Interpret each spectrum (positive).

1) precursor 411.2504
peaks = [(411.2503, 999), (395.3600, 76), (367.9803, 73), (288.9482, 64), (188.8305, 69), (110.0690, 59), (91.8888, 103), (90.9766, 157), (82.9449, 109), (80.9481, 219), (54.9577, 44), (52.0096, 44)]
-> The ion is C24H36NaO4+. Another ion of the same compound would help confirm this. Retention 4.8 min.

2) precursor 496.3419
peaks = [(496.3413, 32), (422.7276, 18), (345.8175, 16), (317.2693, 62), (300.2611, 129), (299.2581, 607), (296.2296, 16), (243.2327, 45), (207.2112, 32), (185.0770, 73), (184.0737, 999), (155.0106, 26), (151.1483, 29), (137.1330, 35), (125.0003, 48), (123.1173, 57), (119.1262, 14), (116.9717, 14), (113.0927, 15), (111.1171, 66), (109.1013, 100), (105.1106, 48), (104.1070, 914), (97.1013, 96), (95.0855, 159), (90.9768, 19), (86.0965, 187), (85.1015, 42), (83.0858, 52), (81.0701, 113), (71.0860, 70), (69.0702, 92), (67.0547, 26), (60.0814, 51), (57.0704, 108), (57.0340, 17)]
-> Tentative formulas, best first: C31H46NO4+ (86% of fragment height). Top candidate: [M+H]+ of C31H45NO4. Under C31H46NO4+: fragments: 317.2693 C18H37O4+, 299.2581 C18H35O3+, 243.2327 C15H31O2+, 123.1173 C9H15+, 111.1171 C8H15+, 109.1013 C8H13+, 104.1070 C5H14NO+, 97.1013 C7H13+, 95.0855 C7H11+, 86.0965 C5H12N+, 85.1015 C6H13+, 83.0858 C6H11+, 81.0701 C6H9+, 71.0860 C5H11+, 69.0702 C5H9+, 60.0814 C3H10N+, 57.0704 C4H9+. Retention 5.3 min.

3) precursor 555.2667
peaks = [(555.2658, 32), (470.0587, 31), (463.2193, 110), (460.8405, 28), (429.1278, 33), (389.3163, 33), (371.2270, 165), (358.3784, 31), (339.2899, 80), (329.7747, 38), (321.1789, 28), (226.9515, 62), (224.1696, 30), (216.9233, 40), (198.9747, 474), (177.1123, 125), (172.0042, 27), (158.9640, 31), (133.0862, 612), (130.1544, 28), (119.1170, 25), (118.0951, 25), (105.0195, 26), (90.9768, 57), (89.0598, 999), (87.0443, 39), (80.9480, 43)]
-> Fragments with one fitting formula: 133.0862 C6H13O3+, 89.0598 C4H9O2+. Commonly read as 133.0862 (polyethylene glycol unit), 89.0598 (polyethylene glycol unit), though other structures fit. Retention 5.9 min.

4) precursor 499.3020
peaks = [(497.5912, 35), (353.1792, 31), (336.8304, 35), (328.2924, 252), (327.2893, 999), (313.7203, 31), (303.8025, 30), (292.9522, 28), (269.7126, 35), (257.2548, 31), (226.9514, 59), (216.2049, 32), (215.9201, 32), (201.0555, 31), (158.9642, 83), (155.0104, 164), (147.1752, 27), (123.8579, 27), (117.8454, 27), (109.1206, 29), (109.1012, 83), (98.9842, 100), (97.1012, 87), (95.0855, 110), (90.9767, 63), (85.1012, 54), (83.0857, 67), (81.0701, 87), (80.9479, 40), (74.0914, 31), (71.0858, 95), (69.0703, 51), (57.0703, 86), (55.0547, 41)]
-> A weak lead: LPG 17:0, C23H47O9P, [M+H]+. Retention 6.0 min.
Peak assignments: 327.2893: C20H39O3+; 155.0104: C3H8O5P+; 109.1012: C8H13+; 98.9842: H4O4P+; 97.1012: C7H13+; 95.0855: C7H11+; 85.1012: C6H13+; 83.0857: C6H11+; 81.0701: C6H9+; 71.0858: C5H11+; 69.0703: C5H9+; 57.0703: C4H9+; 55.0547: C4H7+

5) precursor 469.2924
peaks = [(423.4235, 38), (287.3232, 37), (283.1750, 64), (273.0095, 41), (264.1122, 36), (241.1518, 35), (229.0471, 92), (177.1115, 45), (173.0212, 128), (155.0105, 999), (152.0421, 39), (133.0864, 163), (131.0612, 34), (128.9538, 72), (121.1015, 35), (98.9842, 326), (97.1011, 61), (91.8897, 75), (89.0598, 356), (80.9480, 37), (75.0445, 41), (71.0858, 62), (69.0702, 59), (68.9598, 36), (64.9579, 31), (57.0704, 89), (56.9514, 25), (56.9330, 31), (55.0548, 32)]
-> A weak lead: LPG O-16:1, C22H45O8P, [M+H]+. Retention 6.0 min.
Peak assignments: 229.0471: C6H14O7P+; 177.1115: C8H17O4+; 173.0212: C3H10O6P+; 155.0105: C3H8O5P+; 133.0864: C6H13O3+; 98.9842: H4O4P+; 97.1011: C7H13+; 89.0598: C4H9O2+; 75.0445: C3H7O2+; 71.0858: C5H11+; 69.0702: C5H9+; 57.0704: C4H9+

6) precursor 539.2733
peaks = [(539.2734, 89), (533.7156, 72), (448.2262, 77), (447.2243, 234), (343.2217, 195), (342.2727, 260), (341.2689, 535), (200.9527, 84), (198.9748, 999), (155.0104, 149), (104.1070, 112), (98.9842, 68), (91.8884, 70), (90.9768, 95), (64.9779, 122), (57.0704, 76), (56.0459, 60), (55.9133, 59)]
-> Fragments with one fitting formula: 104.1070 C5H14NO+, 57.0704 C4H9+. Tentative formulas, best first: C28H40N2NaO7+ (63% of fragment height). Retention 6.1 min.

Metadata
Sample origin: Mus musculus
MS platform: Q Exactive
Preparation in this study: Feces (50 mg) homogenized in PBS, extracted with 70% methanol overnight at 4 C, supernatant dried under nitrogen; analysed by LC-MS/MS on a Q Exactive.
Material: feces
Dataset: Mono-Colonized GF Reporter Mice
